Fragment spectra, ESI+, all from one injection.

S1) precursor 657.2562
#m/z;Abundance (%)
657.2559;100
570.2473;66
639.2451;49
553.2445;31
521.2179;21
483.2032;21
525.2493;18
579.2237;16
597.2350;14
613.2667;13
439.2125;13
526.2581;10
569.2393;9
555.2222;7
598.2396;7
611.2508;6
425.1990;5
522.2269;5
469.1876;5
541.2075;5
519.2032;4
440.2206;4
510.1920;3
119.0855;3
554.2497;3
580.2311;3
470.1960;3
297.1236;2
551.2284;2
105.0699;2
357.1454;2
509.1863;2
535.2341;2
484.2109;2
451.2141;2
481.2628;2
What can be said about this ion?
Mass differences fit H2O to 639.2451, CO2 to 613.2667, C2H4O2 to 597.2350. Ranked ion formulas (unconfirmed): C34H41O13+ 0.68; C35H37N4O9+ 0.22. If right, neutral C34H40O13, [M+H]+. Assuming C34H41O13+: main product ions: 639.2451 C34H39O12+, 613.2667 C33H41O11+, 611.2508 C33H39O11+, 597.2350 C32H37O11+, 579.2237 C32H35O10+, 569.2393 C31H37O10+, 555.2222 C30H35O10+, 553.2445 C31H37O9+, 541.2075 C29H33O10+, 525.2493 C30H37O8+, 521.2179 C30H33O8+, 519.2032 C30H31O8+, 483.2032 C27H31O8+, 469.1876 C26H29O8+, 439.2125 C26H31O6+, 119.0855 C9H11+. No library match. RT = 10.6 min

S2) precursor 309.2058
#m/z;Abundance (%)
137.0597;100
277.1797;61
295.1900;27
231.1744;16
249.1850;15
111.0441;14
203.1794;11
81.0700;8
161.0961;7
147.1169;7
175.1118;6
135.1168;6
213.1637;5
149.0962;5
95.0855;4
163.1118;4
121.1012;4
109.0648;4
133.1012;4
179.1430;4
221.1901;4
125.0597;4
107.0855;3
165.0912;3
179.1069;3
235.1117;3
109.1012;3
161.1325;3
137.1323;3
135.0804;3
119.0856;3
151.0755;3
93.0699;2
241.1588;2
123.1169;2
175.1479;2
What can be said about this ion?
Likely formula C18H28O4 ([M+H]+, ion C18H29O4+). RT = 10.7 min.
Annotated peaks: 81.0700 = C6H9+; 95.0855 = C7H11+; 111.0441 = C6H7O2+; 135.1168 = C10H15+; 137.0597 = C8H9O2+; 147.1169 = C11H15+; 149.0962 = C10H13O+; 161.0961 = C11H13O+; 163.1118 = C11H15O+; 175.1118 = C12H15O+; 203.1794 = C15H23+; 213.1637 = C16H21+ (loss of C2H8O4); 231.1744 = C16H23O+ (loss of C2H6O3); 249.1850 = C16H25O2+ (loss of C2H4O2); 277.1797 = C17H25O3+ (loss of CH4O); 295.1900 = C17H27O4+ (loss of CH2)

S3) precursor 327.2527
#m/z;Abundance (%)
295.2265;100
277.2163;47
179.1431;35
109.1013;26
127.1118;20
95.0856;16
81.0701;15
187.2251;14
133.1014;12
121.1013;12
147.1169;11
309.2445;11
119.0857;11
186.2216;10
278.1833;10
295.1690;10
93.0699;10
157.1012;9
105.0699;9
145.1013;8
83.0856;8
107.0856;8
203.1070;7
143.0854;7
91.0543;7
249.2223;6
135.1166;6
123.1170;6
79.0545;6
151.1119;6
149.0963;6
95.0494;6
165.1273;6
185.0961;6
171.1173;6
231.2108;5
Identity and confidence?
Likely formula C19H34O4 ([M+H]+, ion C19H35O4+). This scan alone may not settle the call. RT = 10.7 min.
Annotated peaks: 79.0545 = C6H7+; 81.0701 = C6H9+; 83.0856 = C6H11+; 91.0543 = C7H7+; 93.0699 = C7H9+; 95.0494 = C6H7O+; 95.0856 = C7H11+; 105.0699 = C8H9+; 107.0856 = C8H11+; 109.1013 = C8H13+; 119.0857 = C9H11+; 121.1013 = C9H13+; 123.1170 = C9H15+; 127.1118 = C8H15O+; 133.1014 = C10H13+; 135.1166 = C10H15+; 143.0854 = C11H11+; 145.1013 = C11H13+; 147.1169 = C11H15+; 149.0963 = C10H13O+; 151.1119 = C10H15O+; 157.1012 = C12H13+; 165.1273 = C11H17O+; 171.1173 = C13H15+; 179.1431 = C12H19O+; 231.2108 = C17H27+ (loss of C2H8O4); 249.2223 = C17H29O+ (loss of C2H6O3); 277.2163 = C18H29O2+ (loss of CH6O2); 295.2265 = C18H31O3+ (loss of CH4O)

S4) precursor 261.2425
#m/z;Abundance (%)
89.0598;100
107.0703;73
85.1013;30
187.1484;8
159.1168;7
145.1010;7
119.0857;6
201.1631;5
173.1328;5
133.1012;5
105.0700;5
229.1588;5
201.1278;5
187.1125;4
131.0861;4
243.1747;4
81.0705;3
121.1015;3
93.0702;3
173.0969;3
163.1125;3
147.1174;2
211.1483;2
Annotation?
Tentatively 2-(2-undecoxyethoxy)ethanol, CCCCCCCCCCCOCCOCCO or a related isomer (C15H32O3, [M+H]+). RT = 10.7 min.
Structure candidates for C15H32O3 [M+H]+, most likely first: 24% 2-(2-undecoxyethoxy)ethanol, CCCCCCCCCCCOCCOCCO; 76% not listed
Annotated peaks: 85.1013 = C6H13+; 107.0703 = C4H11O3+

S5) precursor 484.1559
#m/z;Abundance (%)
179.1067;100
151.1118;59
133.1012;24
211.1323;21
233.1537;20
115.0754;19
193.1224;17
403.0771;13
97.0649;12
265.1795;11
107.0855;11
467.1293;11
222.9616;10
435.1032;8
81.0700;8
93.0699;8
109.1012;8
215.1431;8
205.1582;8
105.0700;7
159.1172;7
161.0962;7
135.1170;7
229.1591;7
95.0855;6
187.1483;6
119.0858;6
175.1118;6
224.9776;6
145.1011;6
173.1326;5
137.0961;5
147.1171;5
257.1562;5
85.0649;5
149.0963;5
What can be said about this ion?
Mass differences fit NH3 to 467.1293. Low-mass fragments fit 173.1326 C13H17+, 159.1172 C12H15+, 151.1118 C10H15O+, 145.1011 C11H13+, 135.1170 C10H15+, 133.1012 C10H13+, 119.0858 C9H11+, 115.0754 C6H11O2+, 109.1012 C8H13+, 107.0855 C8H11+, 105.0700 C8H9+, 97.0649 C6H9O+, 95.0855 C7H11+, 93.0699 C7H9+, 81.0700 C6H9+. No confident formula. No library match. RT = 10.7 min

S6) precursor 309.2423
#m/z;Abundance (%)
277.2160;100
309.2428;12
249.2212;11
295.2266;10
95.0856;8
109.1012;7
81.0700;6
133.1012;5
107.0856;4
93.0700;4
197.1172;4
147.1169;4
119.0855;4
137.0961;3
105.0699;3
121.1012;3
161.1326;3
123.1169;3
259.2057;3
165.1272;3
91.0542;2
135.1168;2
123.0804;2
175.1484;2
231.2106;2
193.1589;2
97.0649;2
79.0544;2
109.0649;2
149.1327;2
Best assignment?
Likely the lipid FA 18:3;O methyl ester (C19H32O3, [M+H]+). RT = 10.7 min.
Annotated peaks: 81.0700 = C6H9+; 95.0856 = C7H11+; 107.0856 = C8H11+; 109.1012 = C8H13+; 133.1012 = C10H13+; 249.2212 = C17H29O+ (loss of C2H4O2); 277.2160 = C18H29O2+ (loss of CH4O); 295.2266 = C18H31O3+ (loss of CH2); 309.2428 = C19H33O3+ (precursor)

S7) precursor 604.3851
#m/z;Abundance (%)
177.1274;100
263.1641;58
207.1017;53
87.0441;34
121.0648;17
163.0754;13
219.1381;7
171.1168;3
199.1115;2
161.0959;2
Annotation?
[M+NH4]+ of C34H50O8, probably Cc1cc(CCC(=O)OCCOCCOCCOC(=O)CCc2cc(C)c(O)c(C(C)(C)C)c2)cc(C(C)(C)C)c1O. RT = 10.7 min.
Structure candidates for C34H50O8 [M+NH4]+, most likely first: 84% Cc1cc(CCC(=O)OCCOCCOCCOC(=O)CCc2cc(C)c(O)c(C(C)(C)C)c2)cc(C(C)(C)C)c1O; 16% not listed
Annotated peaks: 87.0441 = C4H7O2+; 121.0648 = C8H9O+; 163.0754 = C10H11O2+; 177.1274 = C12H17O+ (piece *Cc1cc(C)c(O)c(C(C)(C)C)c1); 207.1017 = C12H15O3+; 219.1381 = C14H19O2+ (piece *C(=O)CCc1cc(C)c(O)c(C(C)(C)C)c1); 263.1641 = C16H23O3+ (piece *CCOC(=O)CCc1cc(C)c(O)c(C(C)(C)C)c1)

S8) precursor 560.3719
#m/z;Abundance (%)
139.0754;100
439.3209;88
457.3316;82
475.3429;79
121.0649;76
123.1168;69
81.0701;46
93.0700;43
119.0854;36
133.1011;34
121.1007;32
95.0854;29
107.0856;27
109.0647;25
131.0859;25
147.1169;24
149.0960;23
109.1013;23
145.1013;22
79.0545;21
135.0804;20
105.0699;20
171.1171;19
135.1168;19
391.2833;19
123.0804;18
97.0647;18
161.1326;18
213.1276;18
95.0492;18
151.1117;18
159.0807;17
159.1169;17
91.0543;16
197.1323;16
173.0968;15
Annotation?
Ranked ion formulas (unconfirmed): C29H55NO7P+ 0.59. If right, neutral C29H54NO7P, [M+H]+. Assuming C29H55NO7P+: fragments: 457.3316 C29H45O4+, 391.2833 C24H39O4+, 213.1276 C15H17O+, 197.1323 C15H17+, 173.0968 C12H13O+, 171.1171 C13H15+, 161.1326 C12H17+, 159.1169 C12H15+, 159.0807 C11H11O+, 151.1117 C10H15O+, 149.0960 C10H13O+, 147.1169 C11H15+, 145.1013 C11H13+, 139.0754 C8H11O2+, 135.1168 C10H15+, 135.0804 C9H11O+, 133.1011 C10H13+, 131.0859 C10H11+, 123.1168 C9H15+, 123.0804 C8H11O+, 121.1007 C9H13+, 121.0649 C8H9O+, 119.0854 C9H11+, 109.1013 C8H13+, 109.0647 C7H9O+, 107.0856 C8H11+, 105.0699 C8H9+, 97.0647 C6H9O+, 95.0854 C7H11+, 95.0492 C6H7O+, 93.0700 C7H9+, 91.0543 C7H7+, 81.0701 C6H9+, 79.0545 C6H7+. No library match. RT = 10.8 min

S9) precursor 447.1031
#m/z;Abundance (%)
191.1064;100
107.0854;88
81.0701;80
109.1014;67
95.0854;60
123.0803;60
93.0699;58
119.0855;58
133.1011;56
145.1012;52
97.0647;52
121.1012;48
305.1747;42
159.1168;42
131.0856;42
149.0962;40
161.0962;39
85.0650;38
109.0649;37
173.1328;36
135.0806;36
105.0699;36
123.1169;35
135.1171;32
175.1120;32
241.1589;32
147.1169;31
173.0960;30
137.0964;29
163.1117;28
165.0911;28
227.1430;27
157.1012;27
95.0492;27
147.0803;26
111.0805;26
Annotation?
Low-mass fragments fit 173.1328 C13H17+, 163.1117 C11H15O+, 159.1168 C12H15+, 157.1012 C12H13+, 149.0962 C10H13O+, 147.1169 C11H15+, 145.1012 C11H13+, 137.0964 C9H13O+, 135.1171 C10H15+, 135.0806 C9H11O+, 133.1011 C10H13+, 131.0856 C10H11+, 123.1169 C9H15+, 123.0803 C8H11O+, 121.1012 C9H13+, 119.0855 C9H11+, 111.0805 C7H11O+, 109.1014 C8H13+, 109.0649 C7H9O+, 107.0854 C8H11+, 105.0699 C8H9+, 97.0647 C6H9O+, 95.0854 C7H11+, 95.0492 C6H7O+, 93.0699 C7H9+, 85.0650 C5H9O+, 81.0701 C6H9+. Ranked ion formulas (unconfirmed): C20H19N2O10+ 0.13. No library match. RT = 10.8 min

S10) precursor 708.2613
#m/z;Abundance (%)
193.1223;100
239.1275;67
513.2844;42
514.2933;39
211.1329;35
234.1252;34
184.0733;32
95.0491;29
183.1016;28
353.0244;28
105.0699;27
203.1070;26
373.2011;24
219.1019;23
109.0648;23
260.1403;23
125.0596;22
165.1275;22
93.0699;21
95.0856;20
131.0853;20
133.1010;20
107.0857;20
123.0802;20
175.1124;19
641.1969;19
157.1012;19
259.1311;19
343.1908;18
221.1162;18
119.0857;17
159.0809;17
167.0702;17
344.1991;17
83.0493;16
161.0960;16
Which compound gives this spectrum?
Low-mass fragments fit 165.1275 C11H17O+, 157.1012 C12H13+, 133.1010 C10H13+, 131.0853 C10H11+, 125.0596 C7H9O2+, 123.0802 C8H11O+, 119.0857 C9H11+, 109.0648 C7H9O+, 107.0857 C8H11+, 105.0699 C8H9+, 95.0856 C7H11+, 95.0491 C6H7O+, 93.0699 C7H9+, 83.0493 C5H7O+. Ranked ion formulas (unconfirmed): C32H42N3O15+ 0.22. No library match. RT = 10.8 min

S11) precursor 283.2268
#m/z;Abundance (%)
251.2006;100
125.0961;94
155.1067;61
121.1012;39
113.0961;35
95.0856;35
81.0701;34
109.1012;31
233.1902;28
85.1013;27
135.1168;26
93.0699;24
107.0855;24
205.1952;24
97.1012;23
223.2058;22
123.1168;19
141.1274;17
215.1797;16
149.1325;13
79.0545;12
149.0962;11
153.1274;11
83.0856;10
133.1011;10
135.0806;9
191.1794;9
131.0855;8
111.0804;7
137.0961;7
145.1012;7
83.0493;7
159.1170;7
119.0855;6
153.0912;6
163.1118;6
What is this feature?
Tentatively the lipid FA 16:2;O methyl ester (C17H30O3, [M+H]+). RT = 10.8 min.
Annotated peaks: 79.0545 = C6H7+; 81.0701 = C6H9+; 83.0493 = C5H7O+; 83.0856 = C6H11+; 85.1013 = C6H13+; 93.0699 = C7H9+; 95.0856 = C7H11+; 97.1012 = C7H13+; 107.0855 = C8H11+; 109.1012 = C8H13+; 111.0804 = C7H11O+; 113.0961 = C7H13O+; 119.0855 = C9H11+; 121.1012 = C9H13+; 123.1168 = C9H15+; 125.0961 = C8H13O+; 131.0855 = C10H11+; 133.1011 = C10H13+; 135.0806 = C9H11O+; 135.1168 = C10H15+; 137.0961 = C9H13O+; 141.1274 = C9H17O+; 145.1012 = C11H13+; 149.0962 = C10H13O+; 149.1325 = C11H17+; 153.0912 = C9H13O2+; 153.1274 = C10H17O+; 155.1067 = C9H15O2+; 191.1794 = C14H23+ (loss of C3H8O3); 205.1952 = C15H25+ (loss of C2H6O3); 215.1797 = C16H23+ (loss of CH8O3); 223.2058 = C15H27O+ (loss of C2H4O2); 233.1902 = C16H25O+ (loss of CH6O2); 251.2006 = C16H27O2+ (loss of CH4O)

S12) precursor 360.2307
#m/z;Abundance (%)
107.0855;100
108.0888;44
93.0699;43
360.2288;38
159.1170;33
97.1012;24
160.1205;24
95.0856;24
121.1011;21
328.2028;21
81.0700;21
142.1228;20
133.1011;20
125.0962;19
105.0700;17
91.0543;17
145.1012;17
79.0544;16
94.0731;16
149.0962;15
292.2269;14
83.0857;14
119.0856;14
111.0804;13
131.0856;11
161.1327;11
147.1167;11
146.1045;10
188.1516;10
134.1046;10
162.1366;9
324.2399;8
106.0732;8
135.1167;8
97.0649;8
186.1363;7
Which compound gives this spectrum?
Low-mass fragments fit 161.1327 C12H17+, 159.1170 C12H15+, 149.0962 C10H13O+, 147.1167 C11H15+, 145.1012 C11H13+, 142.1228 C8H16NO+, 135.1167 C10H15+, 133.1011 C10H13+, 131.0856 C10H11+, 125.0962 C8H13O+, 121.1011 C9H13+, 119.0856 C9H11+, 111.0804 C7H11O+, 107.0855 C8H11+, 105.0700 C8H9+, 97.1012 C7H13+, 97.0649 C6H9O+, 95.0856 C7H11+, 93.0699 C7H9+, 91.0543 C7H7+, 83.0857 C6H11+, 81.0700 C6H9+, 79.0544 C6H7+. Possible markers: 91.0543 (benzyl or tropylium). No confident formula. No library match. RT = 10.8 min

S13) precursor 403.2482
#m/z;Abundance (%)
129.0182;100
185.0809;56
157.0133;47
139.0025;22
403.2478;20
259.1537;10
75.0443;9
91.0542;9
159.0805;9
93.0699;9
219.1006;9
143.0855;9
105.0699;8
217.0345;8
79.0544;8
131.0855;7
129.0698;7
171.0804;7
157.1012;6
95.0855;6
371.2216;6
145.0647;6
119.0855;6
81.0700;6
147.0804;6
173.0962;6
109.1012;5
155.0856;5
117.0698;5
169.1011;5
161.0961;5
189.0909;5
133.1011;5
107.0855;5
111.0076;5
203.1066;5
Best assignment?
Ion formula probably C24H35O5+. RT = 10.8 min.
Annotated peaks: 75.0443 = C3H7O2+; 79.0544 = C6H7+; 81.0700 = C6H9+; 91.0542 = C7H7+; 93.0699 = C7H9+; 95.0855 = C7H11+; 105.0699 = C8H9+; 107.0855 = C8H11+; 109.1012 = C8H13+; 111.0076 = C5H3O3+; 117.0698 = C9H9+; 119.0855 = C9H11+; 129.0182 = C5H5O4+; 129.0698 = C10H9+; 131.0855 = C10H11+; 133.1011 = C10H13+; 143.0855 = C11H11+; 145.0647 = C10H9O+; 147.0804 = C10H11O+; 155.0856 = C12H11+; 157.0133 = C6H5O5+; 157.1012 = C12H13+; 159.0805 = C11H11O+; 161.0961 = C11H13O+; 169.1011 = C13H13+; 171.0804 = C12H11O+; 173.0962 = C12H13O+; 185.0809 = C9H13O4+; 189.0909 = C12H13O2+; 203.1066 = C13H15O2+; 259.1537 = C13H23O5+; 371.2216 = C23H31O4+ (loss of CH4O); 403.2478 = C24H35O5+ (precursor)

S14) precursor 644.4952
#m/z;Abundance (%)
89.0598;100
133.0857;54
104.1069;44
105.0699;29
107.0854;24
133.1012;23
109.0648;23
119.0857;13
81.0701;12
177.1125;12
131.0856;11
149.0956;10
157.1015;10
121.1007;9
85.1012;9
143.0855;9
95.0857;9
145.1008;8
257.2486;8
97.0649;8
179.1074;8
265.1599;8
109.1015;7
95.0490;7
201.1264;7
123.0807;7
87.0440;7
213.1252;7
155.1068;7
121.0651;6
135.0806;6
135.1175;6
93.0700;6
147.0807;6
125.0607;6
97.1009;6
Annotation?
Ion formula probably C32H70NO11+. RT = 10.8 min.
Annotated peaks: 81.0701 = C6H9+; 85.1012 = C6H13+; 87.0440 = C4H7O2+; 89.0598 = C4H9O2+; 93.0700 = C7H9+; 95.0490 = C6H7O+; 95.0857 = C7H11+; 97.0649 = C6H9O+; 97.1009 = C7H13+; 105.0699 = C8H9+; 107.0854 = C8H11+; 109.0648 = C7H9O+; 109.1015 = C8H13+; 119.0857 = C9H11+; 121.0651 = C8H9O+; 121.1007 = C9H13+; 123.0807 = C8H11O+; 125.0607 = C7H9O2+; 131.0856 = C10H11+; 133.0857 = C6H13O3+; 133.1012 = C10H13+; 135.0806 = C9H11O+; 135.1175 = C10H15+; 143.0855 = C11H11+; 145.1008 = C11H13+; 147.0807 = C10H11O+; 149.0956 = C10H13O+; 155.1068 = C9H15O2+; 157.1015 = C12H13+; 177.1125 = C8H17O4+; 179.1074 = C11H15O2+; 257.2486 = C16H33O2+

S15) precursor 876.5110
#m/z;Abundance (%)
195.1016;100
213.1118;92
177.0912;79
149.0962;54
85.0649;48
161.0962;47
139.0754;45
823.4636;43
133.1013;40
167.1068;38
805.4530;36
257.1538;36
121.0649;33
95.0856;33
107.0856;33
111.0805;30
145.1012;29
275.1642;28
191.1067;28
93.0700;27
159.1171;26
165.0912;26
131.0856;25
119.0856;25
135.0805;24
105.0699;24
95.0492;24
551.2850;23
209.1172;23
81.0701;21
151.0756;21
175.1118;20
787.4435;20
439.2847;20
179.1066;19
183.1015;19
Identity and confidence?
Tentatively CC1=CC(C)CC2(C)CCC(O2)C23CCC(C)(CC(O2)C2OC(C)(CC2=O)C2OC4(CCCC(O4)C(C)C(=O)OC4CC(C5(O)OCCC(C)C5O)OC4C=C1)CCC2O)O3 or a related isomer (C47H70O14, [M+NH4]+). RT = 10.8 min.
Annotated peaks: 81.0701 = C6H9+; 85.0649 = C5H9O+; 93.0700 = C7H9+; 95.0492 = C6H7O+; 95.0856 = C7H11+; 105.0699 = C8H9+; 107.0856 = C8H11+; 111.0805 = C7H11O+; 119.0856 = C9H11+; 121.0649 = C8H9O+; 131.0856 = C10H11+; 133.1013 = C10H13+; 135.0805 = C9H11O+; 139.0754 = C8H11O2+; 145.1012 = C11H13+; 149.0962 = C10H13O+; 151.0756 = C9H11O2+; 159.1171 = C12H15+; 161.0962 = C11H13O+; 165.0912 = C10H13O2+; 167.1068 = C10H15O2+; 175.1118 = C12H15O+; 177.0912 = C11H13O2+; 179.1066 = C11H15O2+; 183.1015 = C10H15O3+; 191.1067 = C12H15O2+; 195.1016 = C11H15O3+; 209.1172 = C12H17O3+; 213.1118 = C11H17O4+; 257.1538 = C17H21O2+; 275.1642 = C17H23O3+; 439.2847 = C28H39O4+; 551.2850 = C29H43O10+; 787.4435 = C47H63O10+ (loss of H11NO4); 805.4530 = C47H65O11+ (loss of H9NO3); 823.4636 = C47H67O12+ (loss of 2 H2O + NH3)

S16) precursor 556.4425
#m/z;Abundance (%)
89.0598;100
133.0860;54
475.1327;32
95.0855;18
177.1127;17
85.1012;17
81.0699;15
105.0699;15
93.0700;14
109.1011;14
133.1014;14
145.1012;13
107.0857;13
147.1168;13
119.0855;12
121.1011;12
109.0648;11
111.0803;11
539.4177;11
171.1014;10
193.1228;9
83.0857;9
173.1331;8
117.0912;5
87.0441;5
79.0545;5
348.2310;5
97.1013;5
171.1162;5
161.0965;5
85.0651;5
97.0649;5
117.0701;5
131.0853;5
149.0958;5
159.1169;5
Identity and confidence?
Likely formula C28H58O9 ([M+NH4]+, ion C28H62NO9+). RT = 10.9 min.
Structure candidates for C28H58O9 [M+NH4]+, most likely first: 50% Octaethylene glycol monododecyl ether, CCCCCCCCCCCCOCCOCCOCCOCCOCCOCCOCCOCCO; 50% not listed
Annotated peaks: 79.0545 = C6H7+; 81.0699 = C6H9+; 83.0857 = C6H11+; 85.0651 = C5H9O+; 85.1012 = C6H13+; 87.0441 = C4H7O2+; 89.0598 = C4H9O2+; 93.0700 = C7H9+; 95.0855 = C7H11+; 97.0649 = C6H9O+; 97.1013 = C7H13+; 105.0699 = C8H9+; 107.0857 = C8H11+; 109.0648 = C7H9O+; 109.1011 = C8H13+; 111.0803 = C7H11O+; 117.0701 = C9H9+; 117.0912 = C6H13O2+; 119.0855 = C9H11+; 121.1011 = C9H13+; 131.0853 = C10H11+; 133.0860 = C6H13O3+; 133.1014 = C10H13+; 145.1012 = C11H13+; 147.1168 = C11H15+; 149.0958 = C10H13O+; 159.1169 = C12H15+; 161.0965 = C11H13O+; 171.1014 = C9H15O3+; 171.1162 = C13H15+; 173.1331 = C13H17+; 177.1127 = C8H17O4+; 193.1228 = C12H17O2+; 539.4177 = C28H59O9+ (loss of NH3)

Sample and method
Source given for the study: environmental samples
Acquired on: Q Exactive
Material: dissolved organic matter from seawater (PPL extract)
Extract: solid phase extraction (PPL), methanol
Method: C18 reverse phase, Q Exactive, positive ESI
Project: Lab ETNP 2017 and 2018
Keywords: DOM, marine metabolomes
